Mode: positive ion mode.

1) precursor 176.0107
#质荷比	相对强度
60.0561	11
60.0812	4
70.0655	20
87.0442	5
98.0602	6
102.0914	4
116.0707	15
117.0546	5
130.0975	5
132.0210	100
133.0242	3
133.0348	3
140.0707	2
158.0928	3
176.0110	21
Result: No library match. Candidate ion formulas, none certain: C5H7NO4P+ 0.12. Mass differences fit CO2 to 132.0210. tR 0.2 min.

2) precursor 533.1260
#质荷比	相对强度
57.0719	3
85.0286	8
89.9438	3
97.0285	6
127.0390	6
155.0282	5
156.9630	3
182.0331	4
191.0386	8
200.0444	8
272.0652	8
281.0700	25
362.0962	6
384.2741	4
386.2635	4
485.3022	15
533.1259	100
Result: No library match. No confident formula. By mass alone: 127.0390 C6H7O3+, 97.0285 C5H5O2+, 85.0286 C4H5O2+. tR 0.4 min.

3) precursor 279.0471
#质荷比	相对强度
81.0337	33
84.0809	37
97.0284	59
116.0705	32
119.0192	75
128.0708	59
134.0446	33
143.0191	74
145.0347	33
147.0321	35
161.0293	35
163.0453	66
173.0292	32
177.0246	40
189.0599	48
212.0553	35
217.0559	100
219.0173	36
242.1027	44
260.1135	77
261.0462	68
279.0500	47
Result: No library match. No confident formula. By mass alone: 116.0705 C5H10NO2+, 97.0284 C5H5O2+, 81.0337 C5H5O+. tR 0.3 min.

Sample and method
Source given for the study: C57BL/6N
MS platform: Q Exactive
Preparation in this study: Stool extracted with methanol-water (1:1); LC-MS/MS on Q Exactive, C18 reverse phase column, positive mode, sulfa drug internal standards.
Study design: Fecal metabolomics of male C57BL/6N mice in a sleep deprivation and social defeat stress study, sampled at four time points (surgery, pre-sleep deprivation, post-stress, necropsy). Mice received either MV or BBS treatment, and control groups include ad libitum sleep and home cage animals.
Material: rodent bedding
Time: necropsy
Latitude and longitude as deposited: 42.06 N, 87.67 W
Method: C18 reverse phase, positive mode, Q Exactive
Extract: methanol-water (1:1)
Project: ONR Primary - Stool
Accession: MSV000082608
